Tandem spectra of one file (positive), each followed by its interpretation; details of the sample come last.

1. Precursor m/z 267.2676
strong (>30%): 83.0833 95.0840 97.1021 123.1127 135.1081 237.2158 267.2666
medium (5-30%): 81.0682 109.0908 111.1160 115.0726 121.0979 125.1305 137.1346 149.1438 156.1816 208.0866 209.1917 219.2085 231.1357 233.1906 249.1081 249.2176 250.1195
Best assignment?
Likely formula C18H34O ([M+H]+, ion C18H35O+). Some main peaks are unassigned, so the spectrum may be mixed. RT = 492 s

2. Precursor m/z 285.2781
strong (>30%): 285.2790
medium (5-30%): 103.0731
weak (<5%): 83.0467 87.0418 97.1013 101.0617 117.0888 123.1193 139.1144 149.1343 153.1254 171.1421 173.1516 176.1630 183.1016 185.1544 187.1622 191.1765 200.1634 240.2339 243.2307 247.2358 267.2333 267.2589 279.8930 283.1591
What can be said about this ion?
Tentative composition C18H37O2+. RT = 493 s

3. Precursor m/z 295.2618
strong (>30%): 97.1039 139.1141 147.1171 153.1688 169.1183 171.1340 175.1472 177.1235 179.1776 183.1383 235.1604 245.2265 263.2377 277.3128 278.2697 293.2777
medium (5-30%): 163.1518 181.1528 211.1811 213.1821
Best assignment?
Likely formula C19H34O2 ([M+H]+, ion C19H35O2+). Some main peaks are unassigned, so the spectrum may be mixed. RT = 495 s

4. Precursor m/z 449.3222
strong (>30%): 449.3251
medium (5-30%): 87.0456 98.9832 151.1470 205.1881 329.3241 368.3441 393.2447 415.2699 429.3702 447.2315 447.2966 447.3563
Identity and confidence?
Tentative composition C25H46NaO5+. This ion alone may not settle the call. RT = 495 s

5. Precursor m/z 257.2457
strong (>30%): 229.2146 [C14H29O2+] 257.2455 [precursor]
medium (5-30%): 230.2151 247.2245 248.2289
weak (<5%): 89.0578 97.1014 [C7H13+] 103.0728 111.1148 118.1018 123.1155 124.0822 135.1143 181.0818 209.1886 219.0604 221.1169 228.8375
Which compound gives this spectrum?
Tentatively Ethyl myristate, CCCCCCCCCCCCCC(=O)OCC or a related isomer (C16H32O2, [M+H]+). Likely class: Fatty Acyls. A better scan would help confirm this. Estimated probability 0.51. RT = 496 s.
Candidates for C16H32O2 [M+H]+, with the chance of each: Ethyl myristate, CCCCCCCCCCCCCC(=O)OCC: 0.51; other: 0.49

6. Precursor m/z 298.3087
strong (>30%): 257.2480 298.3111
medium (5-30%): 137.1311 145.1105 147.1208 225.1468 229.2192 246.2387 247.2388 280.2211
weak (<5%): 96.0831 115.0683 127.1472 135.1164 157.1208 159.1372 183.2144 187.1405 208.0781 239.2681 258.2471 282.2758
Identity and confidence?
Composition C19H40NO+; not identified further. A better scan would help confirm this. RT = 496 s

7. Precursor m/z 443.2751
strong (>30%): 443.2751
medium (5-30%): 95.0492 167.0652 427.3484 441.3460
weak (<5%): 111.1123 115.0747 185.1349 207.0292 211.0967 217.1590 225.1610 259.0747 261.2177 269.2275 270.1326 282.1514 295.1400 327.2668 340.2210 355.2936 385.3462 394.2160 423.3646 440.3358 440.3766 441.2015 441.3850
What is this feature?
Tentative composition C25H40NaO5+. This ion alone may not settle the call. RT = 497 s

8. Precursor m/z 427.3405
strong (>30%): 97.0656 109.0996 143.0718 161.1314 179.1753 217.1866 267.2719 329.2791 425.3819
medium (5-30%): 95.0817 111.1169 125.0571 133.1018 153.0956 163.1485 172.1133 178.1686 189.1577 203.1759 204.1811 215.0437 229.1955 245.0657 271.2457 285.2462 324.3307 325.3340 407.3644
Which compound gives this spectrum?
Tentative composition C25H47O5+. A better scan would help confirm this. Some main peaks are unassigned, so the spectrum may be mixed. RT = 497 s

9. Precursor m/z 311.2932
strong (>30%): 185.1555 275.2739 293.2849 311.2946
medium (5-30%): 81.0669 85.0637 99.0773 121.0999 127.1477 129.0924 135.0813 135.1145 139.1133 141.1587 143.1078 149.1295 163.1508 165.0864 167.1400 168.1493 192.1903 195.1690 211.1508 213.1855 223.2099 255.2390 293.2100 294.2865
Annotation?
Composition C20H39O2+; not identified further. RT = 498 s

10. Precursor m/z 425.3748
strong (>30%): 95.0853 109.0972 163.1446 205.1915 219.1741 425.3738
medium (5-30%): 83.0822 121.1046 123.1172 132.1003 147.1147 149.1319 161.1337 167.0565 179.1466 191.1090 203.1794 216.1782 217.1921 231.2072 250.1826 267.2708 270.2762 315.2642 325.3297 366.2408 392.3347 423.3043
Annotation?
Composition C30H49O+; not identified further. A better scan would help confirm this. Some main peaks are unassigned, so the spectrum may be mixed. RT = 498 s

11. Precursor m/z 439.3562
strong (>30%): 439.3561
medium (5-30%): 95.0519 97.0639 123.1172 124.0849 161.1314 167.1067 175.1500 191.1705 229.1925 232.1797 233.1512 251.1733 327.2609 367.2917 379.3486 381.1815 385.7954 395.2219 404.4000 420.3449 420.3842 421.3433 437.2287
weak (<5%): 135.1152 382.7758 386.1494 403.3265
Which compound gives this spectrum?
Likely formula C30H46O2 ([M+H]+, ion C30H47O2+). RT = 500 s

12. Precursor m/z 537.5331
strong (>30%): 282.2778 [C18H36NO+] 537.5330 [precursor]
medium (5-30%): 253.2683 266.2450 281.2552 281.2972 283.2798 299.3116 341.1873 479.2582 520.4681
weak (<5%): 113.1333 124.1007 157.0829 167.1045 224.2271 247.1645 249.2294 251.1385 280.2614 284.2577 310.3104 363.2833 447.3094 479.3953 483.3064 535.3511 535.4093
Best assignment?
Likely formula C34H68N2O2 ([M+H]+, ion C34H69N2O2+). A better scan would help confirm this. Estimated probability 0.77. RT = 504 s.
Candidates for C34H68N2O2 [M+H]+, with the chance of each: N-[2-(hexadecanoylamino)ethyl]hexadecanamide, CCCCCCCCCCCCCCCC(=O)NCCNC(=O)CCCCCCCCCCCCCCC: 0.21; 2-hexyl-N-[2-(2-hexyldecanoylamino)ethyl]decanamide, CCCCCCCCC(CCCCCC)C(=O)NCCNC(=O)C(CCCCCC)CCCCCCCC: 0.03; other: 0.76

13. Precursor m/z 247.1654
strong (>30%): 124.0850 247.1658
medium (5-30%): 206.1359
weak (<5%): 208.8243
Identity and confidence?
Composition C12H19N6+; not identified further. A better scan would help confirm this. RT = 504 s

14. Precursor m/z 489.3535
strong (>30%): 233.1172 [C14H17O3+] 489.3558 [precursor]
medium (5-30%): 137.0923 189.0842 209.0748 231.0984 235.1239 297.1737 305.1394 [C17H21O5+] 323.2951 [C21H39O2+] 333.2035 [C20H29O4+] 361.1901 405.2780 [C28H37O2+] 417.2599 [C25H37O5+] 444.4035 487.3717
weak (<5%): 170.0932 199.1463 [C15H19+] 221.9297 233.1468 321.2410 352.2827 453.3677 465.0382 469.3676 473.2989 487.1279
What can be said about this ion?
Tentative composition C30H49O5+. A better scan would help confirm this. Estimated probability 0.80. RT = 505 s

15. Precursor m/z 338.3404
strong (>30%): 338.3403 [precursor]
medium (5-30%): 321.3153 [C22H41O+]
weak (<5%): 85.0989 93.0690 [C7H9+] 95.0845 [C7H11+] 100.0741 111.1171 [C8H15+] 114.0922 [C6H12NO+] 121.1029 123.1180 128.1052 135.1146 142.1194 149.1306 167.1413 169.1593 [C11H21O+] 170.1527 [C10H20NO+] 184.1692 [C11H22NO+] 198.1822 212.1988 [C13H26NO+] 226.2151 [C14H28NO+] 240.2318 [C15H30NO+] 254.2399 268.2668 282.2758 303.3046 [C22H39+] 304.3105 322.3185
What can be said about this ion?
Likely formula C22H43NO ([M+H]+, ion C22H44NO+). Likely class: Fatty Acyls. Estimated probability 0.93. RT = 506 s

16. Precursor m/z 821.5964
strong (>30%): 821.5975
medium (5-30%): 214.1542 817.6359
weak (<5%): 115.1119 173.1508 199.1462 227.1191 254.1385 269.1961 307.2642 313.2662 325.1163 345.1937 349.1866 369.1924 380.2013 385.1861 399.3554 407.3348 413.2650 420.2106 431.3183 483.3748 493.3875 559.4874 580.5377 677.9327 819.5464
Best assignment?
Tentative composition C42H86NaO13+. This ion alone may not settle the call. RT = 507 s

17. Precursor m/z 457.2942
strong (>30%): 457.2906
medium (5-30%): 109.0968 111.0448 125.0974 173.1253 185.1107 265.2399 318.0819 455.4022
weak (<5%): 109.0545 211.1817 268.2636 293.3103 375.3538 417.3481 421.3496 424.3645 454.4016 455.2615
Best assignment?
Tentative composition C26H42NaO5+. This ion alone may not settle the call. RT = 508 s

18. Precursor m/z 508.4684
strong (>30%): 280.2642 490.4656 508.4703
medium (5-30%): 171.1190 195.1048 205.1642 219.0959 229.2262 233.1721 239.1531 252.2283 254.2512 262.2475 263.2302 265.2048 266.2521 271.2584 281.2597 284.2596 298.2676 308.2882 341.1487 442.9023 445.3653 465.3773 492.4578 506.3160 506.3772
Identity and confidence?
Composition C32H62NO3+; not identified further. A better scan would help confirm this. Some main peaks are unassigned, so the spectrum may be mixed. RT = 508 s

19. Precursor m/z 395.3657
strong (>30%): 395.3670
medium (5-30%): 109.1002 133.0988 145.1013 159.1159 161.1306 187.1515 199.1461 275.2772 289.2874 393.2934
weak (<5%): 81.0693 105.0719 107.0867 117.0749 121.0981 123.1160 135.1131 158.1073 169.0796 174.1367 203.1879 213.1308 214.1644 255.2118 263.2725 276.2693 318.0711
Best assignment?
Tentative composition C29H47+. RT = 509 s

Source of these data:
Source: Homo sapiens
Instrument: maXis
Preparation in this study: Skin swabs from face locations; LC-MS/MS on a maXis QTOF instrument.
Time: day 1, 0 hours after first use
Material: facial skin swab
Treatment: Colgate facial cleanser
Data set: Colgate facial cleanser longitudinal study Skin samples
Keywords: Facial cleanser, skin, temporal
Accession: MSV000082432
